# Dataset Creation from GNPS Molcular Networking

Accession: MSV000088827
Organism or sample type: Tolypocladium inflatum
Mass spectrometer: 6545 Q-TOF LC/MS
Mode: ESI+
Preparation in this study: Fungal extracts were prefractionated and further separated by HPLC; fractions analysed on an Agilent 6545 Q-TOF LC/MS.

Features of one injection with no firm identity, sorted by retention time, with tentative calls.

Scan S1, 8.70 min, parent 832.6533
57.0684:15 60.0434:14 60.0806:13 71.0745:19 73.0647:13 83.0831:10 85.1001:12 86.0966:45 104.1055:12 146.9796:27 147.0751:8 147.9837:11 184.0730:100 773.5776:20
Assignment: Precursor loses C3H9N to 773.5776. By mass alone: 86.0966 C5H12N+, 85.1001 C6H13+, 60.0806 C3H10N+, 60.0434 C2H6NO+.

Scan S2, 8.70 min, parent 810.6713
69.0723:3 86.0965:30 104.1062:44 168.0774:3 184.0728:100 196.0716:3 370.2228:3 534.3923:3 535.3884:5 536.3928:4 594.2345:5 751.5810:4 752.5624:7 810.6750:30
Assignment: By mass alone: 104.1062 C5H14NO+, 86.0965 C5H12N+.

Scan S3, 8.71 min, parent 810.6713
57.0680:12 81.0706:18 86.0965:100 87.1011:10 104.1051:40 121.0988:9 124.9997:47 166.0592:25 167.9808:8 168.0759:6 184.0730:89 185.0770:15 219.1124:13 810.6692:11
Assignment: By mass alone: 168.0759 C7H10N3O2+, 86.0965 C5H12N+, 81.0706 C6H9+.

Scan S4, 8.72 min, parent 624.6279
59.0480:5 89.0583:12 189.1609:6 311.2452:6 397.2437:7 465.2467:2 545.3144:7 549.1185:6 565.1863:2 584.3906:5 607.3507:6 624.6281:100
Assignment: Best ion formula, uncertain: C40H82NO3+. This scan alone may not settle the call.

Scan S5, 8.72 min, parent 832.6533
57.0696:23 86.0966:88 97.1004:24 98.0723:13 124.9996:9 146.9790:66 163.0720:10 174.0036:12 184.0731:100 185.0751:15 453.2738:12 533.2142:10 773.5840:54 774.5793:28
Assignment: Tentatively the lipid PC O-42:5 (C50H92NO7P, [M+H-H2O]+). Estimated probability 0.57.
Assigned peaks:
57.0696: C4H9+
86.0966: C5H12N+
97.1004: C7H13+
124.9996: C2H6O4P+
184.0731: C5H15NO4P+
453.2738: C25H42O5P+
773.5840: C47H82O6P+
774.5793: C46H81NO6P+

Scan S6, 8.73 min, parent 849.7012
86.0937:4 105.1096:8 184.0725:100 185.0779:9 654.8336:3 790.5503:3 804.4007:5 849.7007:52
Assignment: Best ion formula, uncertain: C47H98N2O8P+. This scan alone may not settle the call. Estimated probability 0.89.
Assigned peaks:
184.0725: C5H15NO4P+
849.7007: precursor

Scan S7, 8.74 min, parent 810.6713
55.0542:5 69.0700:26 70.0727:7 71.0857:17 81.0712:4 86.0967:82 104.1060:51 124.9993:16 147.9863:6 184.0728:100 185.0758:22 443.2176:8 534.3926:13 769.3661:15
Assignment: By mass alone: 104.1060 C5H14NO+, 86.0967 C5H12N+, 71.0857 C5H11+, 69.0700 C5H9+, 55.0542 C4H7+.

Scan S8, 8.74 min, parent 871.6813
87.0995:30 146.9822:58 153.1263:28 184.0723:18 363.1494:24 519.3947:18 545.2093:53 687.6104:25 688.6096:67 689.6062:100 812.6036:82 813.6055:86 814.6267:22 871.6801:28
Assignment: Best ion formula, uncertain: C47H97N2NaO8P+. This ion alone may not settle the call. Estimated probability 0.76.
Assigned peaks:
146.9822: C2H5NaO4P+
153.1263: C10H17O+
519.3947: C27H56N2O5P+
813.6055: C43H87N2NaO8P+
814.6267: C44H90NNaO8P+
871.6801: precursor

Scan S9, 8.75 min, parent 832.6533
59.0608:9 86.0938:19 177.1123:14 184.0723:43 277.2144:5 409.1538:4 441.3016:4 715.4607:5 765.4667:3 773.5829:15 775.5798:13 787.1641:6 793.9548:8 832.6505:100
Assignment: Precursor loses C3H9N to 773.5829. By mass alone: 59.0608 C2H7N2+.

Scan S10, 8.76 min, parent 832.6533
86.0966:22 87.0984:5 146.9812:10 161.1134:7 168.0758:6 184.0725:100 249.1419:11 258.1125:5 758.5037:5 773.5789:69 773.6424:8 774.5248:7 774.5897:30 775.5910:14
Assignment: Precursor loses C3H9N to 773.5789. By mass alone: 168.0758 C7H10N3O2+, 86.0966 C5H12N+.

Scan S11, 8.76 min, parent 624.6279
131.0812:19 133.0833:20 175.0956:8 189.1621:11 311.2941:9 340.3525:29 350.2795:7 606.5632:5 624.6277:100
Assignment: The ion is C40H82NO3+. This scan alone may not settle the call.

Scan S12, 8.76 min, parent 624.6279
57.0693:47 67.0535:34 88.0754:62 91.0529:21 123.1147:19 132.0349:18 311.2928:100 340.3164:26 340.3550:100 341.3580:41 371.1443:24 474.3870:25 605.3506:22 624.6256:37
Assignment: Best ion formula, uncertain: C40H82NO3+. Estimated probability 0.81.
Assigned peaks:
57.0693: C4H9+
67.0535: C5H7+
88.0754: C4H10NO+
311.2928: C20H39O2+
340.3550: C22H46NO+
624.6256: precursor

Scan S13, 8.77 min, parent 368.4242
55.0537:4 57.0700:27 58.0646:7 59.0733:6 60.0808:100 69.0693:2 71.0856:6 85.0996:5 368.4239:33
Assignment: [M]+ of C25H54N; probably docosyl(trimethyl)azanium, CCCCCCCCCCCCCCCCCCCCCC[N+](C)(C)C or a near isomer. Class: Organonitrogen compounds. Estimated probability 0.77.
Assigned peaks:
55.0537: C4H7+
57.0700: C4H9+
58.0646: C3H8N+
60.0808: C3H10N+
71.0856: C5H11+
368.4239: precursor
Candidates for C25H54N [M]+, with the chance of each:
docosyl(trimethyl)azanium, CCCCCCCCCCCCCCCCCCCCCC[N+](C)(C)C (77%)
none of these (23%)

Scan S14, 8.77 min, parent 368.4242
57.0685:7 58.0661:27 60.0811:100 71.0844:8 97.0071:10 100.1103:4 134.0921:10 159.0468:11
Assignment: [M]+ of C25H54N; a weak lead is docosyl(trimethyl)azanium, CCCCCCCCCCCCCCCCCCCCCC[N+](C)(C)C or something close to it. Class: Organonitrogen compounds. This scan alone may not settle the call. Estimated probability 0.63.
Assigned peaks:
60.0811: C3H10N+
71.0844: C5H11+
Candidates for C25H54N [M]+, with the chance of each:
docosyl(trimethyl)azanium, CCCCCCCCCCCCCCCCCCCCCC[N+](C)(C)C (63%)
none of these (37%)

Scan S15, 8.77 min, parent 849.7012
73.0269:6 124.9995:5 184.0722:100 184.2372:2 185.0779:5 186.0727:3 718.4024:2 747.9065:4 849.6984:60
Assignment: The ion is C47H98N2O8P+. This scan alone may not settle the call. Estimated probability 0.91.
Assigned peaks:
124.9995: C2H6O4P+
184.0722: C5H15NO4P+
849.6984: precursor

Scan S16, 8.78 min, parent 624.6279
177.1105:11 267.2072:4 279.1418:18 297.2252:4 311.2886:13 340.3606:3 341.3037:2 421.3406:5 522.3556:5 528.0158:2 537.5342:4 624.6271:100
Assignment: Best ion formula, uncertain: C40H82NO3+. This scan alone may not settle the call.

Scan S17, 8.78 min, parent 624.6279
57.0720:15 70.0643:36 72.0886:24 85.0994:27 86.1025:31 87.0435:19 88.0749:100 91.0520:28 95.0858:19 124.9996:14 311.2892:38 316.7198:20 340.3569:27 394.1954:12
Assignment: Best ion formula, uncertain: C40H82NO3+. Some main peaks are unassigned, so the spectrum may be mixed.

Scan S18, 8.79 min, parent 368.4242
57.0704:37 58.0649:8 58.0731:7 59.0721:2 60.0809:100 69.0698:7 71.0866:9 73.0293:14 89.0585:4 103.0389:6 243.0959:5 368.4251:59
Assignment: [M]+ of C25H54N; probably docosyl(trimethyl)azanium, CCCCCCCCCCCCCCCCCCCCCC[N+](C)(C)C or a near isomer. Class: Organonitrogen compounds. Estimated probability 0.75.
Assigned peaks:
57.0704: C4H9+
58.0649: C3H8N+
60.0809: C3H10N+
69.0698: C5H9+
368.4251: precursor
Candidates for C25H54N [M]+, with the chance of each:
docosyl(trimethyl)azanium, CCCCCCCCCCCCCCCCCCCCCC[N+](C)(C)C (75%)
none of these (25%)

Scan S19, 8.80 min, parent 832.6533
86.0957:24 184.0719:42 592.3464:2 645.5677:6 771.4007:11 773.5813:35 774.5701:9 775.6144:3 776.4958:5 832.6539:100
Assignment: Precursor loses C3H9N to 773.5813. By mass alone: 86.0957 C5H12N+.

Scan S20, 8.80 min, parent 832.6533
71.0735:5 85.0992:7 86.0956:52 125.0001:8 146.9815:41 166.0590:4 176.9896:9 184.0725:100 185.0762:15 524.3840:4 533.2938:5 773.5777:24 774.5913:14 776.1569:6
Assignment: Precursor loses C3H9N to 773.5777. By mass alone: 86.0956 C5H12N+.

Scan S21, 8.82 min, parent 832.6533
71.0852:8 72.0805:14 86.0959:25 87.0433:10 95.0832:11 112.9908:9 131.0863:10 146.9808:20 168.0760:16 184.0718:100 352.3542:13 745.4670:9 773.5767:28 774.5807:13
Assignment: Precursor loses C3H9N to 773.5767. By mass alone: 168.0760 C7H10N3O2+, 131.0863 C10H11+, 87.0433 C4H7O2+, 86.0959 C5H12N+, 72.0805 C4H10N+, 71.0852 C5H11+.

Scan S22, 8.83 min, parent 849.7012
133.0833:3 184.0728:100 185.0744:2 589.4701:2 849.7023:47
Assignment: Tentatively the lipid PC 39:0 (C47H94NO8P, [M+NH4]+). Estimated probability 0.56.
Assigned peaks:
184.0728: C5H15NO4P+
849.7023: precursor

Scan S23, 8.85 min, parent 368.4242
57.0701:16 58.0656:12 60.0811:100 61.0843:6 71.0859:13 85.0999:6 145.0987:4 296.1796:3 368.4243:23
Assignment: [M]+ of C25H54N; probably docosyl(trimethyl)azanium, CCCCCCCCCCCCCCCCCCCCCC[N+](C)(C)C or a near isomer. Class: Organonitrogen compounds. Estimated probability 0.77.
Assigned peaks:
57.0701: C4H9+
58.0656: C3H8N+
60.0811: C3H10N+
71.0859: C5H11+
368.4243: precursor
Candidates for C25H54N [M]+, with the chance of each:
docosyl(trimethyl)azanium, CCCCCCCCCCCCCCCCCCCCCC[N+](C)(C)C (77%)
none of these (23%)

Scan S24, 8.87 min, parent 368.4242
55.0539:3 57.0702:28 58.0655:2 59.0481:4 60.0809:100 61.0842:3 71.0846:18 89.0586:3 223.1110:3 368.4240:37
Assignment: [M]+ of C25H54N; probably docosyl(trimethyl)azanium, CCCCCCCCCCCCCCCCCCCCCC[N+](C)(C)C or a near isomer. Class: Organonitrogen compounds. Estimated probability 0.77.
Assigned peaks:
57.0702: C4H9+
60.0809: C3H10N+
71.0846: C5H11+
368.4240: precursor
Candidates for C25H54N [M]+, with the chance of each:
docosyl(trimethyl)azanium, CCCCCCCCCCCCCCCCCCCCCC[N+](C)(C)C (77%)
none of these (23%)

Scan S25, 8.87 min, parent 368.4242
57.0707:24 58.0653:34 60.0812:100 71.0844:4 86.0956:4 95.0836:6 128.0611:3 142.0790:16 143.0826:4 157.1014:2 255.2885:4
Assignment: [M]+ of C25H54N; probably docosyl(trimethyl)azanium, CCCCCCCCCCCCCCCCCCCCCC[N+](C)(C)C or a near isomer. Class: Organonitrogen compounds. Estimated probability 0.76.
Assigned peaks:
57.0707: C4H9+
58.0653: C3H8N+
60.0812: C3H10N+
Candidates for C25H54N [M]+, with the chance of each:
docosyl(trimethyl)azanium, CCCCCCCCCCCCCCCCCCCCCC[N+](C)(C)C (76%)
none of these (24%)

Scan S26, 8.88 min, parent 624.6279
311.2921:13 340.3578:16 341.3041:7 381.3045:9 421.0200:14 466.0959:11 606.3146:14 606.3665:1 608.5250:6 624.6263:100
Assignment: Best ion formula, uncertain: C40H82NO3+.

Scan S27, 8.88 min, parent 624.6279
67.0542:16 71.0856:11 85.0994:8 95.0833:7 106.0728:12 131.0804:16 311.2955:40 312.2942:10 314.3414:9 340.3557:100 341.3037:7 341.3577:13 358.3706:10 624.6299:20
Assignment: Best ion formula, uncertain: C40H82NO3+. Estimated probability 0.78.
Assigned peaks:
67.0542: C5H7+
71.0856: C5H11+
311.2955: C20H39O2+
314.3414: C20H44NO+
340.3557: C22H46NO+
341.3037: C21H41O3+
624.6299: precursor

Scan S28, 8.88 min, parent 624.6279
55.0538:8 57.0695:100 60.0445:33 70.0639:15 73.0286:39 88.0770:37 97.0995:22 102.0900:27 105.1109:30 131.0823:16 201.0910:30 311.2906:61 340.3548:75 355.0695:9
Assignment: Best ion formula, uncertain: C40H82NO3+. Estimated probability 0.72.
Assigned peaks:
55.0538: C4H7+
57.0695: C4H9+
60.0445: C2H6NO+
73.0286: C3H5O2+
340.3548: C22H46NO+

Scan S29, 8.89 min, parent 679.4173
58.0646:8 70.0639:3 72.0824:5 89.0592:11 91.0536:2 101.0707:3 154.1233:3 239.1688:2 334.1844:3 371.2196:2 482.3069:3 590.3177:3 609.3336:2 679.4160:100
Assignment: By mass alone: 154.1233 C9H16NO+, 101.0707 C4H9N2O+, 91.0536 C7H7+, 89.0592 C4H9O2+, 58.0646 C3H8N+.
